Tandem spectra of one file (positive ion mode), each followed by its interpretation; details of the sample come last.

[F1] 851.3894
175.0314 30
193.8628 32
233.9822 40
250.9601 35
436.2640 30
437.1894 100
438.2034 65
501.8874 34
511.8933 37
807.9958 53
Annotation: Ion formula probably C48H60NaO12+. This scan alone may not settle the call. Some main peaks are unassigned, so the spectrum may be mixed. Observed at 5.4 min.

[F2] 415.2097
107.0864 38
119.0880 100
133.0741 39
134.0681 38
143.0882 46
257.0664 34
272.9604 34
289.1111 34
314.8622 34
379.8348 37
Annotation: Ion formula probably C22H32NaO6+. This scan alone may not settle the call. Some main peaks are unassigned, so the spectrum may be mixed. Observed at 5.5 min.

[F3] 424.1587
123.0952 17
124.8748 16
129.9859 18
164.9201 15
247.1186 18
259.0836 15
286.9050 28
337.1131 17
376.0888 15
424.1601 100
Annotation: Ion formula probably C24H23N3NaO3+. Another ion of the same compound would help confirm this. Some main peaks are unassigned, so the spectrum may be mixed. Observed at 5.6 min.

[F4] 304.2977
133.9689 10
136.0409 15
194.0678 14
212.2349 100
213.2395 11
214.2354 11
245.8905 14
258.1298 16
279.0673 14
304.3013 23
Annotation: The ion is C21H38N+. This scan alone may not settle the call. Some main peaks are unassigned, so the spectrum may be mixed. Observed at 5.6 min.

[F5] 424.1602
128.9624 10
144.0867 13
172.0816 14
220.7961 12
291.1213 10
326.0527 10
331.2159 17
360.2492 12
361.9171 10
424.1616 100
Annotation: Ion formula probably C24H23N3NaO3+. Another ion of the same compound would help confirm this. Observed at 5.6 min.

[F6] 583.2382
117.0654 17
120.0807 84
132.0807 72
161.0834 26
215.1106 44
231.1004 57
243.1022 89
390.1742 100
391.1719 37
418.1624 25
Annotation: Tentative formulas, best first: C27H36N4NaO9+ (score 0.12, explains 97%). Observed at 5.6 min.

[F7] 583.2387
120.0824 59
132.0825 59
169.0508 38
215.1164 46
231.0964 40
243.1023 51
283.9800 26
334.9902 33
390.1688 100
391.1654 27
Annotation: Tentative formulas, best first: C26H39N4O9S+ (score 0.14, explains 96%). Observed at 5.6 min.

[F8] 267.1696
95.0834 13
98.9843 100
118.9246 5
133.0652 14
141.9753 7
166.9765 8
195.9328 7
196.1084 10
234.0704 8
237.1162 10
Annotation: Ion formula probably C12H28O4P+. Class: Organic phosphoric acids and derivatives. Observed at 5.8 min.
Structure candidates for C12H27O4P [M+H]+, most likely first: Tributyl phosphate, CCCCOP(=O)(OCCCC)OCCCC: 0.16; not listed: 0.84
Peak assignments: 98.9843 = H4O4P+ (loss of C12H24)

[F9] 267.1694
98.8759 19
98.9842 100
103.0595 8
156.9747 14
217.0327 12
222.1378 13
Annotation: The ion is C12H28O4P+. Class: Organic phosphoric acids and derivatives. This scan alone may not settle the call. Observed at 5.8 min.
Structure candidates for C12H27O4P [M+H]+, most likely first: Tributyl phosphate, CCCCOP(=O)(OCCCC)OCCCC: 0.31; Triisobutyl phosphate, CC(C)COP(=O)(OCC(C)C)OCC(C)C: 0.04; not listed: 0.65
Peak assignments: 98.9842 = H4O4P+ (loss of C12H24)

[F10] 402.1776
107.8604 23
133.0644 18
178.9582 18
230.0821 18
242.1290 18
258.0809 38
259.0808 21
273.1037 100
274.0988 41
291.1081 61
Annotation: Tentatively COc1cccc(-c2nc(C(=O)NCC3CCCO3)cc3c2[nH]c2ccccc23)c1 or a related isomer (C24H23N3O3, [M+H]+). Observed at 6.0 min.
Structure candidates for C24H23N3O3 [M+H]+, most likely first: COc1cccc(-c2[nH]c(C(=O)NCC3CCCO3)cc3c4ccccc4nc2-3)c1: 0.19; COc1ccccc1-c1[nH]c(C(=O)NCC2CCCO2)cc2c3ccccc3nc1-2: 0.13; COc1ccc(-c2[nH]c(C(=O)NCC3CCCO3)cc3c4ccccc4nc2-3)cc1: 0.11; COc1ccccc1-c1nc(C(=O)NCC2CCCO2)cc2c1[nH]c1ccccc12: 0.07; COc1cccc(-c2nc(C(=O)NCC3CCCO3)cc3c2[nH]c2ccccc23)c1: 0.04; not listed: 0.46
Peak assignments: 133.0644 = C9H9O+; 230.0821 = C13H12NO3+ (loss of C11H12N2); 242.1290 = C14H16N3O+ (loss of C10H8O2); 273.1037 = C18H13N2O+ (loss of C6H11NO2); 274.0988 = C17H12N3O+ (loss of C7H12O2)

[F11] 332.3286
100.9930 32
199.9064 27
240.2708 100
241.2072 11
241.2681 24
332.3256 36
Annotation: Tentatively Benzyl-dimethyl-tetradecylammonium, CCCCCCCCCCCCCC[N+](C)(C)Cc1ccccc1 or a related isomer (C23H42N, [M]+). Class: Benzene and substituted derivatives. Observed at 6.0 min.
Structure candidates for C23H42N [M]+, most likely first: Benzyl-dimethyl-tetradecylammonium, CCCCCCCCCCCCCC[N+](C)(C)Cc1ccccc1: 0.51; not listed: 0.49
Peak assignments: 240.2708 = C16H34N+ (loss of C7H8)

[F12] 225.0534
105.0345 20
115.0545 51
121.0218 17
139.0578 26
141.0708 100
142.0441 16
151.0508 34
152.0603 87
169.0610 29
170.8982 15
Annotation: The ion is C14H9O3+. This scan alone may not settle the call. Some main peaks are unassigned, so the spectrum may be mixed. Observed at 6.0 min.

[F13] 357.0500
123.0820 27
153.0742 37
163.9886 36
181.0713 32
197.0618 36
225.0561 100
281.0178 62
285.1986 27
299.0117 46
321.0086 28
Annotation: Ion formula probably C20H14KO4+. Another ion of the same compound would help confirm this. Some main peaks are unassigned, so the spectrum may be mixed. Observed at 6.0 min.

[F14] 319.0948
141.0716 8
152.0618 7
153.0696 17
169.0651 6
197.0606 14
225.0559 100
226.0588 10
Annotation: Likely Phenolphthalein, O=C1OC(c2ccc(O)cc2)(c2ccc(O)cc2)c2ccccc21 (C20H14O4, [M+H]+). Observed at 6.0 min.
Structure candidates for C20H14O4 [M+H]+, most likely first: Phenolphthalein, O=C1OC(c2ccc(O)cc2)(c2ccc(O)cc2)c2ccccc21: 0.73; 2,10-dihydroxy-10-(4-hydroxyphenyl)anthracen-9-one, O=C1c2ccccc2C(O)(c2ccc(O)cc2)c2ccc(O)cc21: 0.04; not listed: 0.23
Peak assignments: 141.0716 = C11H9+ (loss of C9H6O4); 153.0696 = C12H9+ (loss of C8H6O4); 169.0651 = C12H9O+ (loss of C8H6O3); 197.0606 = C13H9O2+ (loss of C7H6O2); 225.0559 = C14H9O3+ (*C1(c2ccc(O)cc2)OC(=O)c2ccccc21)

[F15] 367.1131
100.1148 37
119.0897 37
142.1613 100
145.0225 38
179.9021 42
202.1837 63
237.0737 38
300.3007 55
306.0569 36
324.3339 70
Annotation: Ion formula probably C19H20NaO6+. Another ion of the same compound would help confirm this. Some main peaks are unassigned, so the spectrum may be mixed. Observed at 6.1 min.

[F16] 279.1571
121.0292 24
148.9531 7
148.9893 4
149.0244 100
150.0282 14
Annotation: Ion C16H23O4+, likely [M+H]+ of C16H22O4; structure open. Class: Benzene and substituted derivatives. Observed at 6.3 min.
Structure candidates for C16H22O4 [M+H]+, most likely first: Dibutyl phthalate, CCCCOC(=O)c1ccccc1C(=O)OCCCC: 0.30; Diisobutyl phthalate, CC(C)COC(=O)c1ccccc1C(=O)OCC(C)C: 0.06; not listed: 0.64
Peak assignments: 121.0292 = C7H5O2+ (loss of C9H18O2); 149.0244 = C8H5O3+ (loss of C8H18O)

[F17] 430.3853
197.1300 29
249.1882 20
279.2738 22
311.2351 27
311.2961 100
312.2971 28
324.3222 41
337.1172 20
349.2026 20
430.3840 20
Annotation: Ion formula probably C25H52NO4+. This scan alone may not settle the call. Some main peaks are unassigned, so the spectrum may be mixed. Observed at 6.3 min.

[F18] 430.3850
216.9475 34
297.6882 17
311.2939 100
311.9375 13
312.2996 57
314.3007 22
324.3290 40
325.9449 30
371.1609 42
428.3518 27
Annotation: Ion formula probably C25H52NO4+. This scan alone may not settle the call. Observed at 6.3 min.
Peak assignments: 311.2939 = C20H39O2+ (loss of C5H13NO2); 324.3290 = C21H42NO+ (loss of C4H10O3)

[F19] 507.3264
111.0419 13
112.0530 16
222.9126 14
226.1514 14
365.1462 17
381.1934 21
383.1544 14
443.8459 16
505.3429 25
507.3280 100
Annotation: Ion formula probably C29H47O7+. This scan alone may not settle the call. Some main peaks are unassigned, so the spectrum may be mixed. Observed at 6.3 min.

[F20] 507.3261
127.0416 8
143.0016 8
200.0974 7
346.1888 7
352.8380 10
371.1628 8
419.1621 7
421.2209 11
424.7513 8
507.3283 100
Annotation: Ion formula probably C29H47O7+. This scan alone may not settle the call. Observed at 6.4 min.

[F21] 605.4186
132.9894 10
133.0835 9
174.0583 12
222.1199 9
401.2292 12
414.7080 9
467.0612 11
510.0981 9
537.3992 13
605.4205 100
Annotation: Ion formula probably C30H62NaO10+. Another ion of the same compound would help confirm this. Observed at 6.4 min.

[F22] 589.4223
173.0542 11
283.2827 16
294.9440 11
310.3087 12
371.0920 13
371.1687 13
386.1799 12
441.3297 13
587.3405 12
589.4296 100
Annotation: By mass alone: 173.0542 C6H9N2O4+. Observed at 7.0 min.

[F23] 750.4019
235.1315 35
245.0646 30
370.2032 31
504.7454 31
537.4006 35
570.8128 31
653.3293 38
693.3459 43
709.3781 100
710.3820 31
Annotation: Tentative formulas, best first: C39H60NO13+ (score 0.12, explains 63%). Observed at 7.2 min.

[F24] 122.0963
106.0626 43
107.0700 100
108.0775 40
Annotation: Ion formula probably C8H12N+. This scan alone may not settle the call. Some main peaks are unassigned, so the spectrum may be mixed. Observed at 7.3 min.

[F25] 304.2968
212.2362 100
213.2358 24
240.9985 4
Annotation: Ion formula probably C21H38N+. Class: Benzene and substituted derivatives. Observed at 7.4 min.
Peak assignments: 212.2362 = C14H30N+ (loss of C7H8)

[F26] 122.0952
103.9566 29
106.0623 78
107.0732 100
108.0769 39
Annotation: The ion is C8H12N+. This scan alone may not settle the call. Observed at 7.5 min.

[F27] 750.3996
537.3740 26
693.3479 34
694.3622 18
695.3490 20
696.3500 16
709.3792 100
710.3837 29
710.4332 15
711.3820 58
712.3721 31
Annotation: Tentative formulas, best first: C46H56NO8+ (score 0.10, explains 92%). Observed at 7.5 min.

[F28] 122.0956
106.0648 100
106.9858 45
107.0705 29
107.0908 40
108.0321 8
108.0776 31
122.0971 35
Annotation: Tentatively N,N-Dimethylaniline, CN(C)c1ccccc1 (C8H11N, [M+H]+). Observed at 7.6 min.

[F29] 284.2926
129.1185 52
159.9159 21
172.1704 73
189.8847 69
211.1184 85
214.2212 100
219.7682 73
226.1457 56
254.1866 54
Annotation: The ion is C18H38NO+. This scan alone may not settle the call. Some main peaks are unassigned, so the spectrum may be mixed. Observed at 7.6 min.

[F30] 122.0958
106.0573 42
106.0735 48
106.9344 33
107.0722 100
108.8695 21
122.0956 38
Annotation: Ion C8H12N+, likely [M+H]+ of C8H11N; structure open. Some main peaks are unassigned, so the spectrum may be mixed. Observed at 7.8 min.

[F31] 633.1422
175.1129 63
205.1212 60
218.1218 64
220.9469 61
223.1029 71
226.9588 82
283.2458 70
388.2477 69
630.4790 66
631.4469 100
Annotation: Ion formula probably C27H30NaO16+. This scan alone may not settle the call. Some main peaks are unassigned, so the spectrum may be mixed. Observed at 7.9 min.

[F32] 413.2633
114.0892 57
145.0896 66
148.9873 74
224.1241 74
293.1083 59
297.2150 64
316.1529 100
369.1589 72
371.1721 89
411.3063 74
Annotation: Ion formula probably C24H38NaO4+. This scan alone may not settle the call. Some main peaks are unassigned, so the spectrum may be mixed. Observed at 8.0 min.

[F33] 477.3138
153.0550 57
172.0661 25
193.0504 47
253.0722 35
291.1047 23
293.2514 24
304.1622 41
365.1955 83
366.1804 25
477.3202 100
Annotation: Ion formula probably C26H46NaO6+. This scan alone may not settle the call. Observed at 8.0 min.

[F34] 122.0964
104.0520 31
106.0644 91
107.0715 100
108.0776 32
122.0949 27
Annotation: Tentatively N,N-Dimethylaniline, CN(C)c1ccccc1 (C8H11N, [M+H]+). Class: Pyridines and derivatives. Observed at 8.0 min.
Structure candidates for C8H11N [M+H]+, most likely first: N,N-Dimethylaniline, CN(C)c1ccccc1: 0.58; 2,4,6-Trimethylpyridine, Cc1cc(C)nc(C)c1: 0.05; not listed: 0.37
Peak assignments: 106.0644 = C7H8N+ (loss of CH4); 122.0949 = C8H12N+ precursor

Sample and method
Acquired on: maXis
Method: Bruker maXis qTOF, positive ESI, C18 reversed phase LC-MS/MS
Run type: standard
Data set: NIH Natural Products Library
